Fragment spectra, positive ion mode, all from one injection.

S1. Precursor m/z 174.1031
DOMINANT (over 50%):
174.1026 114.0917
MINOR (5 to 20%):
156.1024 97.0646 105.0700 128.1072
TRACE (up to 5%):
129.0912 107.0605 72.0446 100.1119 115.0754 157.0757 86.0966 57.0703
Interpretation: Low-mass fragments fit 107.0605 C6H7N2+, 105.0700 C8H9+. No formula scored well. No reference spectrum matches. Eluted at 1.2 min.

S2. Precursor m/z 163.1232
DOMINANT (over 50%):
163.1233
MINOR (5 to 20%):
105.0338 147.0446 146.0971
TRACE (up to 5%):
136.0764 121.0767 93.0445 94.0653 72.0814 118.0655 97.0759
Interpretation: Precursor loses NH3 to 146.0971, C3H6 to 121.0767. Ion formula probably C10H15N2+. Possibly formed in the source. Eluted at 1.2 min.

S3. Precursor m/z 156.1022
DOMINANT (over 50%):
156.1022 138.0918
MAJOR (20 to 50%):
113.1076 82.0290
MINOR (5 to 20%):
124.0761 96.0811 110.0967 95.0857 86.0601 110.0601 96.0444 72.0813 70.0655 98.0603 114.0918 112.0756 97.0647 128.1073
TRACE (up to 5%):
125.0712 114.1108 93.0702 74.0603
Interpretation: Precursor loses H2O to 138.0918, CH4O to 124.0761, CH2O2 to 110.0967, C2H4O2 to 96.0811. Peaks explained: 138.0918 C8H12NO+, 124.0761 C7H10NO+, 96.0811 C6H10N+, 82.0290 C4H4NO+. Ion C8H14NO2+, likely [M+H]+ of C8H13NO2; structure open. Eluted at 1.2 min.

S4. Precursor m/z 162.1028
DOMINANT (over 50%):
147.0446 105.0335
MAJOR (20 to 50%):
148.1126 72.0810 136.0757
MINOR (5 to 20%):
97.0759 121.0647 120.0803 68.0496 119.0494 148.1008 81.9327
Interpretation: Ion formula C9H12N3+; adduct and structure open. This scan alone may not settle the call. Much of the strong signal is not assigned to this ion. Eluted at 1.2 min.

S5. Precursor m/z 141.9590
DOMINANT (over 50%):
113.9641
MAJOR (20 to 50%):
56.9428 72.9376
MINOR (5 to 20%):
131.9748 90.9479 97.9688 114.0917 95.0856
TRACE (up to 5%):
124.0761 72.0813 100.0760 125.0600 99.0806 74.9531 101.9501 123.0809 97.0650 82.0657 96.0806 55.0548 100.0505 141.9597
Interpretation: Probably not a sample metabolite as such: iron adduct ion, FeC3H4NO2+. Eluted at 1.2 min.

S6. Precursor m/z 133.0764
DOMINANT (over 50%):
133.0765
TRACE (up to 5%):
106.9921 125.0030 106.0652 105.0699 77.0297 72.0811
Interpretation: Precursor loses HCN to 106.0652. Ion formula probably C8H9N2+. This scan alone may not settle the call. Eluted at 1.2 min.

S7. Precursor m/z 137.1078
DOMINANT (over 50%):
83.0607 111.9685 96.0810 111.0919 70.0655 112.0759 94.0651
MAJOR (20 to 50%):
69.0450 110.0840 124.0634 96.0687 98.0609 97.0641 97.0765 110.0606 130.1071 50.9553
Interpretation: Precursor loses C5H8 to 69.0450. Assigned ions: 111.0919 C6H11N2+, 96.0810 C6H10N+, 83.0607 C4H7N2+, 70.0655 C4H8N+. Ion formula probably C8H13N2+. Eluted at 1.2 min.

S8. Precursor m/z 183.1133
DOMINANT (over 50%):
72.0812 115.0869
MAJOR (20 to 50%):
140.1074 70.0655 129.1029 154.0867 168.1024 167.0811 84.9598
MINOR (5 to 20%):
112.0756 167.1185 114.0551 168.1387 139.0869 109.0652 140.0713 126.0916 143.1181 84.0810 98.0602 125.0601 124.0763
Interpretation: Precursor loses HNCO to 140.1074. Fragment formulas: 140.1074 C8H14NO+, 115.0869 C5H11N2O+, 72.0812 C4H10N+. Ion formula probably C9H15N2O2+. Eluted at 1.2 min.

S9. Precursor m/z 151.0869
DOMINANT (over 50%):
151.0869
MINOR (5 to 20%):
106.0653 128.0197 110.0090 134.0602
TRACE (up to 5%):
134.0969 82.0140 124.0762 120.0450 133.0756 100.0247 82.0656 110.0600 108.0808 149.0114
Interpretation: Precursor loses NH3 to 134.0602, HCN to 124.0762, CH5N to 120.0450, CH3NO to 106.0653. Assigned ions: 134.0602 C8H8NO+, 106.0653 C7H8N+. Ion C8H11N2O+, likely [M+H]+ of C8H10N2O; structure open. Eluted at 1.1 min.

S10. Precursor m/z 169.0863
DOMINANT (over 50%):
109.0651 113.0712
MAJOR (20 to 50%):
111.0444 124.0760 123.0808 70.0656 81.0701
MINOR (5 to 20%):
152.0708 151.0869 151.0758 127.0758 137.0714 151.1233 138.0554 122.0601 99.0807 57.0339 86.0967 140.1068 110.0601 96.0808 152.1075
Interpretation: Precursor loses H2O to 151.0758, C2H2O to 127.0758, CH2O2 to 123.0808, C2H4O2 to 109.0651. Low-mass fragments fit 113.0712 C5H9N2O+, 111.0444 C6H7O2+, 109.0651 C7H9O+. No formula scored well. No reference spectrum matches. Eluted at 1.2 min.

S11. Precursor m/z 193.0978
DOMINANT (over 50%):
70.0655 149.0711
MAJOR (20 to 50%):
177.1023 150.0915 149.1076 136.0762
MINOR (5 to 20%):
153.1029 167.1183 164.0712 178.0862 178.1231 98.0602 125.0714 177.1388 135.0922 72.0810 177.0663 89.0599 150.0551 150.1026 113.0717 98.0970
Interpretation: Precursor loses HNCO to 150.0915, CO2 to 149.1076. Ion formula probably C10H13N2O2+. This scan alone may not settle the call. Eluted at 1.2 min.

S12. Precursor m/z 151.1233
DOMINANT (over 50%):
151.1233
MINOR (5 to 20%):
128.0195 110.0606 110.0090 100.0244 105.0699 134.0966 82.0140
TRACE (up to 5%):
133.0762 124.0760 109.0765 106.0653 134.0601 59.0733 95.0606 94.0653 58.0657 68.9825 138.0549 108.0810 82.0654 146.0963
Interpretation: Precursor loses NH3 to 134.0966, C3H6 to 109.0765, C2H7N to 106.0653, C4H8 to 95.0606. Ion formula probably C9H15N2+. Eluted at 1.2 min.

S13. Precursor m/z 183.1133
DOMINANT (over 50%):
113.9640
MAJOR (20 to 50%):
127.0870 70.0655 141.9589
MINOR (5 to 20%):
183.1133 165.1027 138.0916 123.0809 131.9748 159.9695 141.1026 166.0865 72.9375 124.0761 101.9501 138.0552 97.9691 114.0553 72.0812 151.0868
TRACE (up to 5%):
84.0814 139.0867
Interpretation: Precursor loses H2O to 165.1027, CH3NO to 138.0916. Ion formula C9H15N2O2+; adduct and structure open. This scan alone may not settle the call. Much of the strong signal is not assigned to this ion. Eluted at 1.2 min.

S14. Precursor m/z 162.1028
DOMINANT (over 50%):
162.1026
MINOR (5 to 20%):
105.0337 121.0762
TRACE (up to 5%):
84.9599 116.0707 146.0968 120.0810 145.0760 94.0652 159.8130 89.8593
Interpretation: Precursor loses NH3 to 145.0760. Ion formula probably C9H12N3+. Eluted at 1.1 min.

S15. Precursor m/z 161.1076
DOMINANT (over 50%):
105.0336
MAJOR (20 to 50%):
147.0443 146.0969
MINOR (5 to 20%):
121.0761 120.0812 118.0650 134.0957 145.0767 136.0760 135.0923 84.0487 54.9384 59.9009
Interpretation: Ion formula probably C10H13N2+. Much of the strong signal is not assigned to this ion. Eluted at 1.2 min.

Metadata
Organism or sample type: Homo sapiens
Mass spectrometer: Q Exactive
Preparation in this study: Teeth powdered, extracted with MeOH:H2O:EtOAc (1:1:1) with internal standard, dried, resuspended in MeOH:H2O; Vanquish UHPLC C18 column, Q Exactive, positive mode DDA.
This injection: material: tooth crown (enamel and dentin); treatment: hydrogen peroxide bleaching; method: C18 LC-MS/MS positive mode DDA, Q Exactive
Dataset: phase 3 300 human teeth samples
